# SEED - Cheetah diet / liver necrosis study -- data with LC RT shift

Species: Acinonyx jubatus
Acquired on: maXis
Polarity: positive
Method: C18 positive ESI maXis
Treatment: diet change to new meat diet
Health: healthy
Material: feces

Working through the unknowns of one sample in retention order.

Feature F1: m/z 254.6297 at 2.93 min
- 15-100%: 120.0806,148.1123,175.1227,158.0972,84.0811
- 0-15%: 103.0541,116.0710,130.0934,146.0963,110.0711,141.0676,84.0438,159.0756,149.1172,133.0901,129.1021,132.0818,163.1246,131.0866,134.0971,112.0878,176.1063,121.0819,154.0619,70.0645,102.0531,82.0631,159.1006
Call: Not annotated.

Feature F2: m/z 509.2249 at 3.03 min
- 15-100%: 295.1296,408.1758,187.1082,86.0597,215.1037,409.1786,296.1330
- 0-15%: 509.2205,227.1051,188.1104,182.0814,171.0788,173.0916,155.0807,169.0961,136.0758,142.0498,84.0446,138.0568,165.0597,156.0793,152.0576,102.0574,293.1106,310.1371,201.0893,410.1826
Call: By mass alone: 173.0916 C7H13N2O3+, 142.0498 C6H8NO3+, 136.0758 C8H10NO+, 86.0597 C4H8NO+, 84.0446 C4H6NO+.

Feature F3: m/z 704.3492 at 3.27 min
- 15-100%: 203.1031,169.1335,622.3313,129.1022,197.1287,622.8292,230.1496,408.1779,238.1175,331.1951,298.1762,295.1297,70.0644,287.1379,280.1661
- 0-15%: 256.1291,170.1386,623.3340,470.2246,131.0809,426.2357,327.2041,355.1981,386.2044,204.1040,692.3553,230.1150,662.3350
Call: By mass alone: 131.0809 C5H11N2O2+, 70.0644 C4H8N+. Commonly read as 70.0644 (proline immonium), though other structures fit.

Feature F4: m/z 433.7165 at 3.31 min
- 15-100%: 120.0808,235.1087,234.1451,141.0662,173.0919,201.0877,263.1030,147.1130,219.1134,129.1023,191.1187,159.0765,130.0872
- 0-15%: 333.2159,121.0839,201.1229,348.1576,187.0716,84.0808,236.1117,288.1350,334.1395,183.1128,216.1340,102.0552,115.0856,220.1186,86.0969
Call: By mass alone: 173.0919 C7H13N2O3+, 159.0765 C6H11N2O3+, 147.1130 C6H15N2O2+, 129.1023 C6H13N2O+, 120.0808 C8H10N+, 102.0552 C4H8NO2+, 86.0969 C5H12N+, 84.0808 C5H10N+. Commonly read as 120.0808 (phenylalanine immonium), though other structures fit.

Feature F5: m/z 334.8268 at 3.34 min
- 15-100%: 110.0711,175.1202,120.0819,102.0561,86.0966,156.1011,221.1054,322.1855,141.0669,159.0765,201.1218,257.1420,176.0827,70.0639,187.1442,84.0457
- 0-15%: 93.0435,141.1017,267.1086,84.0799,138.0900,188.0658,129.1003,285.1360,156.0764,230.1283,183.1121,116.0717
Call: By mass alone: 110.0711 C5H8N3+, 86.0966 C5H12N+, 84.0799 C5H10N+. Commonly read as 110.0711 (histidine immonium), 86.0966 (leucine or isoleucine immonium), though other structures fit.

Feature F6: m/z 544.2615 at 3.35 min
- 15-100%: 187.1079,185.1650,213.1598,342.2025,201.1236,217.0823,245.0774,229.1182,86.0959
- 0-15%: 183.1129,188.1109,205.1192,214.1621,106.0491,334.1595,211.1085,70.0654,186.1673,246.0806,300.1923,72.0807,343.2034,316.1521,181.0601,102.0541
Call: By mass alone: 106.0491 C3H8NO3+, 86.0959 C5H12N+, 70.0654 C4H8N+. Commonly read as 86.0959 (leucine or isoleucine immonium), though other structures fit.

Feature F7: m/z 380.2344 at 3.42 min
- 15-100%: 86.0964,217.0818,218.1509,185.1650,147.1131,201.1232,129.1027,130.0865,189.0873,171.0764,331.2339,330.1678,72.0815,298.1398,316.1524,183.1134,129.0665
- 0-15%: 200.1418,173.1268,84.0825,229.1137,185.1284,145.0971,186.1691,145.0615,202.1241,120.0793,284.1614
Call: By mass alone: 171.0764 C7H11N2O3+, 145.0971 C6H13N2O2+, 130.0865 C6H12NO2+, 129.1027 C6H13N2O+, 86.0964 C5H12N+, 72.0815 C4H10N+. Commonly read as 86.0964 (leucine or isoleucine immonium), though other structures fit.

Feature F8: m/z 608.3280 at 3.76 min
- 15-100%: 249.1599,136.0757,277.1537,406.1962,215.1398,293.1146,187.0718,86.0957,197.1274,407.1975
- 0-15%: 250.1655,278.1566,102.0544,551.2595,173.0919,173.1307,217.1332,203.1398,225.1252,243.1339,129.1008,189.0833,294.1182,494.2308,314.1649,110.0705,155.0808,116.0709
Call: By mass alone: 173.0919 C7H13N2O3+, 116.0709 C5H10NO2+, 110.0705 C5H8N3+, 102.0544 C4H8NO2+, 86.0957 C5H12N+. Commonly read as 86.0957 (leucine or isoleucine immonium), though other structures fit.

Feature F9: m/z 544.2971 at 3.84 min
- 15-100%: 229.1546 [C11H21N2O3+],286.1755 [C13H24N3O4+],201.1236 [C9H17N2O3+],169.0971 [C8H13N2O2+],141.1022 [C7H13N2O+],234.1239 [C12H16N3O2+],229.1185 [C10H17N2O4+]
- 0-15%: 120.0804 [C8H10N+],230.1582,316.1866 [C14H26N3O5+],175.0874 [C10H11N2O+],217.0987,70.0652 [C4H8N+],185.0923 [C8H13N2O3+],189.1230 [C8H17N2O3+],130.0648 [C9H8N+],157.0989,262.1182 [C13H16N3O3+],202.1257,287.1771,86.0965 [C5H12N+]
Call: Ion C24H42N5O9+, likely [M+H]+ of C24H41N5O9; structure open. (p = 0.81)

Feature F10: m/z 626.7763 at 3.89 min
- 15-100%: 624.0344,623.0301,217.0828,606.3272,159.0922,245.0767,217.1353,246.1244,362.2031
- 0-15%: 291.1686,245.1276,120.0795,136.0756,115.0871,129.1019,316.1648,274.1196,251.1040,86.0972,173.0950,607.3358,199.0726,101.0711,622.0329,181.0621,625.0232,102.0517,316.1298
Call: By mass alone: 115.0871 C5H11N2O+, 101.0711 C4H9N2O+, 86.0972 C5H12N+.

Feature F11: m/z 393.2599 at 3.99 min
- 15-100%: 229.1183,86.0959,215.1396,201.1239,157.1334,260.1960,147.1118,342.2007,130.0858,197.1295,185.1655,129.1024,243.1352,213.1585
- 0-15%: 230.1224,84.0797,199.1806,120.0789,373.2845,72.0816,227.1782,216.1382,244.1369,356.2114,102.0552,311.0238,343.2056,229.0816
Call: By mass alone: 129.1024 C6H13N2O+, 102.0552 C4H8NO2+, 86.0959 C5H12N+, 72.0816 C4H10N+. Commonly read as 86.0959 (leucine or isoleucine immonium), though other structures fit. Ranked ion formulas (unconfirmed): C18H37N2O7+, score 0.09.

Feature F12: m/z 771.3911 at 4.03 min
- 15-100%: 277.1548 [C15H21N2O3+],249.1605 [C14H21N2O2+],293.1129,136.0757 [C8H10NO+],569.2601 [C29H37N4O8+],406.1967 [C20H28N3O6+],440.2169 [C24H30N3O5+],265.1188,570.2632,278.1582,203.1398 [C9H19N2O3+],682.3434 [C35H48N5O9+],294.1157
- 0-15%: 250.1621,407.1985,495.2457 [C23H35N4O8+],771.3928 [C38H55N6O11+ precursor],654.3496 [C34H48N5O8+],541.2665,215.1380,441.2206,86.0961 [C5H12N+],137.0787,395.1948,683.3467,243.1346,197.1283 [C10H17N2O2+],571.2651
Call: Tentatively CCC(C)C(NC(=O)C(CCC(=O)O)NC(=O)C(Cc1ccc(O)cc1)NC(=O)C(CC(C)C)NC(=O)C(N)Cc1ccc(O)cc1)C(=O)NC(C)C(=O)O or a related isomer (C38H54N6O11, [M+H]+). (p = 0.52).
Chance of each structure for C38H54N6O11 [M+H]+: CCC(C)C(NC(=O)C(CCC(=O)O)NC(=O)C(Cc1ccc(O)cc1)NC(=O)C(CC(C)C)NC(=O)C(N)Cc1ccc(O)cc1)C(=O)NC(C)C(=O)O, p=0.40; CCC(C)C(NC(=O)C(N)Cc1ccc(O)cc1)C(=O)NC(Cc1ccc(O)cc1)C(=O)NC(CCC(=O)O)C(=O)NC(C(=O)NC(C)C(=O)O)C(C)CC (in silico), p=0.04; something else, p=0.56

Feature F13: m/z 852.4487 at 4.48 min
- 15-100%: 471.2808,227.1027 [C10H15N2O4+],340.1874,472.2827,283.1441 [C17H19N2O2+],199.1077 [C9H15N2O3+],298.1407,852.4498 [C43H62N7O11+ precursor],542.3192 [C25H44N5O8+],311.1386 [C18H19N2O3+]
- 0-15%: 411.2242,721.3519 [C37H49N6O9+],245.1844,341.1923,382.1754,722.3541,169.0980 [C8H13N2O2+],120.0817 [C8H10N+],136.0769,453.2733,608.2676 [C26H38N7O10+],543.3250,132.1006,473.2867,693.3608,243.1343,312.1434
Call: Ion formula probably C43H62N7O11+. (p = 0.69)

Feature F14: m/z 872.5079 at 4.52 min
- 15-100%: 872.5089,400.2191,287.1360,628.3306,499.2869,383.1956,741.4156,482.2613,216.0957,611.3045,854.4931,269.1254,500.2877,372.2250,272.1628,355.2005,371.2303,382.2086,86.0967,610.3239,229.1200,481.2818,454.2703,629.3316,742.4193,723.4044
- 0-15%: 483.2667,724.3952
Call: By mass alone: 86.0967 C5H12N+. Commonly read as 86.0967 (leucine or isoleucine immonium), though other structures fit.

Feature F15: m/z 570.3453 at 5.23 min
- 15-100%: 355.2639 [C24H35O2+],516.3134 [C30H46NO4S+],393.2797 [C27H37O2+],514.3041,534.3244 [C30H48NO5S+],517.3145,570.3408,253.1930,356.2676,500.2837 [C29H42NO4S+],532.3060,518.2965,373.2703,199.1493,552.3339 [C30H50NO6S+],126.0217 [C2H8NO3S+],568.3373
- 0-15%: 251.1793 [C19H23+],227.1805 [C17H23+],533.3084,319.2403,347.2733,213.1693,427.2733 [C20H43O7S+],337.2470,550.3207,501.2832,241.1556
Call: Ion formula probably C30H52NO7S+. Class: Steroids and steroid derivatives. (p = 0.77).
Chance of each structure for C30H51NO7S [M+H]+: CC(CCC(=O)NC1CCCCC1S(=O)(=O)O)C1CCC2C3C(O)CC4CC(O)CCC4(C)C3CC(O)C12C, p=0.10; CC(CCC(=O)OCCN1CCS(=O)(=O)CC1)C1CCC2C3C(O)CC4CC(O)CCC4(C)C3CC(O)C12C, p=0.06; CCC1C(O)C2C(CC(O)C3(C)C(C(C)CCC(=O)N4CCC(S(=O)(=O)O)C4)CCC23)C2(C)CCC(O)CC12, p=0.04; something else, p=0.80

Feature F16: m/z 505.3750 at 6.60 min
- 15-100%: 505.3731 [C28H49N4O4+ precursor],241.1300 [C10H17N4O3+],170.0942,197.1397 [C9H17N4O+]
- 0-15%: 242.1338,153.0683,95.0851 [C7H11+],126.1024 [C6H12N3+],470.3600,224.0988,109.0760 [C6H9N2+],321.2539 [C19H33N2O2+],461.3855 [C27H49N4O2+],339.2613,225.1061,162.1007,333.2719,503.3081,109.1010 [C8H13+],184.0739,322.2497 [C18H32N3O2+]
Call: Tentatively CCCCCCCCC=CCCCCCCCC(=O)NCCC(=O)NC(Cc1cncn1C)C(=O)O or a related isomer (C28H48N4O4, [M+H]+). Class: Carboxylic acids and derivatives. (p = 0.66).
Chance of each structure for C28H48N4O4 [M+H]+: CCCCCCCCC=CCCCCCCCC(=O)NCCC(=O)NC(Cc1cncn1C)C(=O)O, p=0.66; something else, p=0.34

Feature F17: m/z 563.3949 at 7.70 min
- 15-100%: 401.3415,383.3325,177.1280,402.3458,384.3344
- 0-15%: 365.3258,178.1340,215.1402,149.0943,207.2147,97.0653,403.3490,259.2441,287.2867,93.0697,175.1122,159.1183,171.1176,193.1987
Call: Losses from the precursor: C6H10O5 to 401.3415, C6H12O6 to 383.3325. By mass alone: 171.1176 C13H15+, 97.0653 C6H9O+, 93.0697 C7H9+.
